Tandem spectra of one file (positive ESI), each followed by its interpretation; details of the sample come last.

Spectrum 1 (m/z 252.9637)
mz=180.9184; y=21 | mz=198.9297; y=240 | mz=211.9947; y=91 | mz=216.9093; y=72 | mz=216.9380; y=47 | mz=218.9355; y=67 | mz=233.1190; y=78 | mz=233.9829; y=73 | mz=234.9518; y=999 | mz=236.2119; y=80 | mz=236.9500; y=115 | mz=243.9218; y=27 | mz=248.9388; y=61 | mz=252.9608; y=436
Likely inorganic or metal-containing ion. A better scan would help confirm this. Observed at 242 s.

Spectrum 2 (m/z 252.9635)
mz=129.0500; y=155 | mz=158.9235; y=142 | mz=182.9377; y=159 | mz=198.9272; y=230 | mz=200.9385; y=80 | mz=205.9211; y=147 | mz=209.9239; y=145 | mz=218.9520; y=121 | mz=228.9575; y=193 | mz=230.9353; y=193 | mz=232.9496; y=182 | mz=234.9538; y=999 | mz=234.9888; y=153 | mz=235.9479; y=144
Likely inorganic or metal-containing ion. A better scan would help confirm this. Observed at 243 s.

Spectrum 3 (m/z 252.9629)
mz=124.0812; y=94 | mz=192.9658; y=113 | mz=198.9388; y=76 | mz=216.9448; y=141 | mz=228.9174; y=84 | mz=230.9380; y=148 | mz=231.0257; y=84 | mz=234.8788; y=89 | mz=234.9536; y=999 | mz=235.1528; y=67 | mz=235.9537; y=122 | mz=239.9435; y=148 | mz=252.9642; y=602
Likely inorganic or metal-containing ion. Observed at 244 s.

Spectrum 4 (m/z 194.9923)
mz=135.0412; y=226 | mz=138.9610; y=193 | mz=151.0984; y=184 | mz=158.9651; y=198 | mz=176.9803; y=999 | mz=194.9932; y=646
Likely inorganic or metal-containing ion. Observed at 245 s.

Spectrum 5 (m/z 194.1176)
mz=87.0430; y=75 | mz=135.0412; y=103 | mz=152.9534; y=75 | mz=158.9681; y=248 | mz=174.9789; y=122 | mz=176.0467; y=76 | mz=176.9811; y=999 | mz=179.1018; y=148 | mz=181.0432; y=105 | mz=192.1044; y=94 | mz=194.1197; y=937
Best ion formula, uncertain: C11H16NO2+. Much of the strong signal is not assigned to this ion. Observed at 247 s.

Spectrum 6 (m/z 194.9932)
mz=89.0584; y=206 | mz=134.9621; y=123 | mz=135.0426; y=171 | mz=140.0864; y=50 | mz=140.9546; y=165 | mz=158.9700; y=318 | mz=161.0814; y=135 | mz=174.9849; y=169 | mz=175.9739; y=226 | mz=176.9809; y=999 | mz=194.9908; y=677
Likely inorganic or metal-containing ion. Observed at 247 s.

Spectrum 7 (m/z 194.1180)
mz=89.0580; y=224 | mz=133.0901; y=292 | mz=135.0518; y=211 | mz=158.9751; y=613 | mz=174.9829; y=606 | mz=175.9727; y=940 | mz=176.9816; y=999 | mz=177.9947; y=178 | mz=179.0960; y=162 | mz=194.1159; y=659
Best ion formula, uncertain: C11H16NO2+. A better scan would help confirm this. Much of the strong signal is not assigned to this ion. Observed at 248 s.

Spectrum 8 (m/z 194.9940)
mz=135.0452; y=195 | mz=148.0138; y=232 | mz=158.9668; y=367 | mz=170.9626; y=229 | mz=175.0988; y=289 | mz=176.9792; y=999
Likely inorganic or metal-containing ion. A better scan would help confirm this. Observed at 249 s.

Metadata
Sample origin: Homo sapiens
Mass spectrometer: maXis
Sample: clinical group: healthy; material: facial skin swab; method: C18 reverse phase, ESI positive, maXis; extract: ethanol-water 1:1
Project: Shiseido skin samples
MassIVE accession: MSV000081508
